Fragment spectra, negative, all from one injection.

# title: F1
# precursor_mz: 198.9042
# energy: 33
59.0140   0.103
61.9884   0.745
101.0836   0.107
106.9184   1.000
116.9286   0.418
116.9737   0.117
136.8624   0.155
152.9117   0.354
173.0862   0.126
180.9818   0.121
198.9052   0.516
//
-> Reads as inorganic or metal-containing ion. The spectrum may be mixed. Observed at 0.3 min.

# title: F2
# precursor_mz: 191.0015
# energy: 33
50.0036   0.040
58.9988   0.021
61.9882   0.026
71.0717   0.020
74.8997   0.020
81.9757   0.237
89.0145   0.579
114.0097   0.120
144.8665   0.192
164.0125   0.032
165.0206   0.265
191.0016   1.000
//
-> Reads as multiply charged ion. Another ion of the same compound would help confirm this. Observed at 0.7 min.

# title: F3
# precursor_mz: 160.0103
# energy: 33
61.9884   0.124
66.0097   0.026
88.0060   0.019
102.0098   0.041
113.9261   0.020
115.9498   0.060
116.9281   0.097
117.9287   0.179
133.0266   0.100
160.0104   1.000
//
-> Reads as multiply charged ion. Another ion of the same compound would help confirm this. Observed at 0.7 min.

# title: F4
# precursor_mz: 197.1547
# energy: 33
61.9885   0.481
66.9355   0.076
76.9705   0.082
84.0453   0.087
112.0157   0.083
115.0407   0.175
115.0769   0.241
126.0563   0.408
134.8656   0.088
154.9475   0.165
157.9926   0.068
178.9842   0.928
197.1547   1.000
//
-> Unassigned. The spectrum may be mixed. Observed at 0.3 min.

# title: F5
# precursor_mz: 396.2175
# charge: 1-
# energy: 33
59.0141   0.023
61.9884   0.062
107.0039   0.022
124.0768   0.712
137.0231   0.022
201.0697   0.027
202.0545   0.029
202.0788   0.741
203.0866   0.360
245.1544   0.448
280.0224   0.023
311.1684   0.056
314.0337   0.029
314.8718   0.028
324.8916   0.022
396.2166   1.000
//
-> Candidate ion formulas, none certain: C24H30NO4- (score 0.73, explains 74%). If right, neutral C24H31NO4, [M-H]-. Under C24H30NO4-: main product ions: 245.1544 C16H21O2-, 124.0768 C7H10NO-. Observed at 0.8 min.

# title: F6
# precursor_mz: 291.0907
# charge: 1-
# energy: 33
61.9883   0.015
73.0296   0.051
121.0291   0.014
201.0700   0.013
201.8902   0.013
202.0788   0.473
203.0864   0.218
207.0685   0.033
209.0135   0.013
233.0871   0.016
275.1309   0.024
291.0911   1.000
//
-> Fragments with one fitting formula: 73.0296 C3H5O2-. Candidate ion formulas, none certain: C14H16N2O3P- (score 0.81, explains 74%). If right, neutral C14H17N2O3P, [M-H]-. Observed at 1.0 min.

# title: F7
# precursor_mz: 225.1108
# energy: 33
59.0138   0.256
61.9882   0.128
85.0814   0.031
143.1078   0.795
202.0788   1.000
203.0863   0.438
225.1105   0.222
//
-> Fragments with one fitting formula: 143.1078 C8H15O2-, 59.0138 C2H3O2-. Observed at 0.4 min.

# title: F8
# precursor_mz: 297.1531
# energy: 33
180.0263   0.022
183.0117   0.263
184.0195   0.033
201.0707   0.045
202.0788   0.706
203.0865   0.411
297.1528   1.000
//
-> Likely formula C16H26O3S ([M-H]-, ion C16H25O3S-). Observed at 0.3 min.

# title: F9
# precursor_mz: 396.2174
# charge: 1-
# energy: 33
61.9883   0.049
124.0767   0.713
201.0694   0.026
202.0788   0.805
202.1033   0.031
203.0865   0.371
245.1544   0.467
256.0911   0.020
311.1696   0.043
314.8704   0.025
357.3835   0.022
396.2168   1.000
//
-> Fragments with one fitting formula: 124.0767 C7H10NO-. Candidate ion formulas, none certain: C24H30NO4- (score 0.41, explains 75%). Observed at 0.4 min.

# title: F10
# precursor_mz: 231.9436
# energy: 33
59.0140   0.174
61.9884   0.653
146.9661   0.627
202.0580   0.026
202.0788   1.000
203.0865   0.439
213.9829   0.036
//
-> Probably not a sample metabolite as such: salt cluster ion, N3O9Na2-. Observed at 0.3 min.

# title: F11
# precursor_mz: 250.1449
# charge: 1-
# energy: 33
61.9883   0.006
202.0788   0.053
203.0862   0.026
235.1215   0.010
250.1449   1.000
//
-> Tentative composition C14H20NO3-. Observed at 0.9 min.

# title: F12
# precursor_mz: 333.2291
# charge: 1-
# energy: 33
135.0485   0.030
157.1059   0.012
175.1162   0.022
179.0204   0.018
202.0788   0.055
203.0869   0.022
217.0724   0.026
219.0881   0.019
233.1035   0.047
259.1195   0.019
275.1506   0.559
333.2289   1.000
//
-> Candidate ion formulas, none certain: C17H33O6- (score 0.31, explains 41%). Observed at 0.9 min.

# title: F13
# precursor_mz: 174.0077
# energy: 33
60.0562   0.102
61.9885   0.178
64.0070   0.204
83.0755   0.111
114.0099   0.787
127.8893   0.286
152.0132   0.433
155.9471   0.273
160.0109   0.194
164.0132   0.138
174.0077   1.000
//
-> Reads as multiply charged ion. Another ion of the same compound would help confirm this. Observed at 0.7 min.

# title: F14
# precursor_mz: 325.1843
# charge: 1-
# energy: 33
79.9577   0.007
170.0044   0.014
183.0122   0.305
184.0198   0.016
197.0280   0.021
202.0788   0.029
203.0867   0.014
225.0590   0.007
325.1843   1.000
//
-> [M-H]- of C18H30O3S; a weak lead is 4-dodecan-6-ylbenzenesulfonic acid, CCCCCCC(CCCCC)c1ccc(S(=O)(=O)O)cc1 or something close to it. Class: Benzene and substituted derivatives. Observed at 1.0 min.
Peaks: 183.0122 = C8H7O3S-; 197.0280 = C9H9O3S-; 325.1843 = precursor
Chance of each structure for C18H30O3S [M-H]-: 4-dodecan-3-ylbenzenesulfonic acid, CCCCCCCCCC(CC)c1ccc(S(=O)(=O)O)cc1 0.30; 4-dodecan-2-ylbenzenesulfonic acid, CCCCCCCCCCC(C)c1ccc(S(=O)(=O)O)cc1 0.09; 4-dodecan-6-ylbenzenesulfonic acid, CCCCCCC(CCCCC)c1ccc(S(=O)(=O)O)cc1 0.03; 4-(4,6,8-trimethylnonan-3-yl)benzenesulfonic acid, CCC(c1ccc(S(=O)(=O)O)cc1)C(C)CC(C)CC(C)C 0.03; none of these 0.55

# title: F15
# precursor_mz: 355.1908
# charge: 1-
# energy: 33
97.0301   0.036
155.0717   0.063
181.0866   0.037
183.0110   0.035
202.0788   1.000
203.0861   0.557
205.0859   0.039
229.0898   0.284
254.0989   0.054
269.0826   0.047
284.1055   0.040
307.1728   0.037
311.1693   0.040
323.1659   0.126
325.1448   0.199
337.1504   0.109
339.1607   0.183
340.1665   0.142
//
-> Candidate ion formulas, none certain: C22H27O4- (score 0.56, explains 34%). If right, neutral C22H28O4, [M-H]-. Under C22H27O4-: fragment formulas: 339.1607 C21H23O4-, 325.1448 C20H21O4-, 323.1659 C21H23O3-, 269.0826 C16H13O4-, 155.0717 C8H11O3-. Observed at 0.9 min.

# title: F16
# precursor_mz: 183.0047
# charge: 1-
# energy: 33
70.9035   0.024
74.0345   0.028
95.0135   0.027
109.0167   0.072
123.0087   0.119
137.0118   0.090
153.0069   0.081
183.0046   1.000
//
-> The ion is C6H3N2O5-. Observed at 0.9 min.

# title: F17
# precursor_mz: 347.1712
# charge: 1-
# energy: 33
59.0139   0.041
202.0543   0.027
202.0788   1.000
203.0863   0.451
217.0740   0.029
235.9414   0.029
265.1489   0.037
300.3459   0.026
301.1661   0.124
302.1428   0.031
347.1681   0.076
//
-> Mass differences fit CH2O2 to 301.1661. Candidate ion formulas, none certain: C16H27O8- (score 0.66, explains 17%). Under C16H27O8-: fragment formulas: 301.1661 C15H25O6-, 59.0139 C2H3O2-. Observed at 1.0 min.

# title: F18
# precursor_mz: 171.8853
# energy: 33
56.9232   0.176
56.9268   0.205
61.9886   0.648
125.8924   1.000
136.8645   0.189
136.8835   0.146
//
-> Reads as inorganic or metal-containing ion. Observed at 0.5 min.

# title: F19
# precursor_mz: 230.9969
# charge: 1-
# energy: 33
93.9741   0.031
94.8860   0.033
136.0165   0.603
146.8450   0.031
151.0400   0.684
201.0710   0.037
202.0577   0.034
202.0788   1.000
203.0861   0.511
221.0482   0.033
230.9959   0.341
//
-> The ion is C8H7O6S-. Observed at 0.8 min.

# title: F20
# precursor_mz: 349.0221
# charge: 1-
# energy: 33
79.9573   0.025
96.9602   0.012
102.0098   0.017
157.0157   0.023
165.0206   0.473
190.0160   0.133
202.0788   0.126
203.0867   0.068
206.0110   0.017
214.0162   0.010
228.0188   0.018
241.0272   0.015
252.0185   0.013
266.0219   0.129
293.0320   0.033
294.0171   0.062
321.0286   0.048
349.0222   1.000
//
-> Unknown. Observed at 0.7 min.

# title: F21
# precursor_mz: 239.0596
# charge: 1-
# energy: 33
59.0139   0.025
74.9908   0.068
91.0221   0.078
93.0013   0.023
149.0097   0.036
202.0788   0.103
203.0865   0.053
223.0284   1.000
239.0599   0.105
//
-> Candidate ion formulas, none certain: C8H15O6S- (score 0.42, explains 58%). Observed at 0.9 min.

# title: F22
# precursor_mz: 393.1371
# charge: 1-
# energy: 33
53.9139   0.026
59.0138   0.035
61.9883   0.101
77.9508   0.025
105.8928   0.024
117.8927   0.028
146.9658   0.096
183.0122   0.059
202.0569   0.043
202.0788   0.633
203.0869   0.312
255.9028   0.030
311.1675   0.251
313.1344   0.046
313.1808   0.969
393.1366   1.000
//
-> Mass differences fit SO3 to 313.1808. Candidate ion formulas, none certain: C20H25O6S- (score 0.28, explains 53%). Observed at 0.8 min.

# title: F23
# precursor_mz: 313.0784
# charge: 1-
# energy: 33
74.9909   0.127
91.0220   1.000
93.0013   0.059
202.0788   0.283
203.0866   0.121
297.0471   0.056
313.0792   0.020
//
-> Candidate ion formulas, none certain: C14H18ClN2O2S- (score 0.50, explains 62%). Observed at 1.0 min.

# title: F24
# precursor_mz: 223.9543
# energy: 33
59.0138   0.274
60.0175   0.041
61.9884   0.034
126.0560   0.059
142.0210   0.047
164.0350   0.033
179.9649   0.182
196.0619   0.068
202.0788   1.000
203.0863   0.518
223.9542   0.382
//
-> No annotation. The spectrum may be mixed. Observed at 0.2 min.

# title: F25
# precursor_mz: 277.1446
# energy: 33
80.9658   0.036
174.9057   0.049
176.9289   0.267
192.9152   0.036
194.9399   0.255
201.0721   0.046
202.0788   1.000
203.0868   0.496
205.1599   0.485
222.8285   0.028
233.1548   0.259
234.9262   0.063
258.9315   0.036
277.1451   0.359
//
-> The ion is C16H21O4-. Observed at 0.3 min.

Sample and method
Instrument: Thermo Orbitrap Exploris 120
Study design: Tests whether loss of TIGAR in intestinal epithelium changes glycolysis and pentose phosphate pathway metabolites in mouse colon. Colon tissue from floxed control and epithelium-specific TIGAR knockout mice was compared with and without DSS-induced colitis, 3 mice per group.
Sample metadata: run type: pooled QC; material: Colon; chromatography: HILIC; ACQUITY UPLC BEH Amide (150 x 2.1 mm, 1.7 μm)
Project: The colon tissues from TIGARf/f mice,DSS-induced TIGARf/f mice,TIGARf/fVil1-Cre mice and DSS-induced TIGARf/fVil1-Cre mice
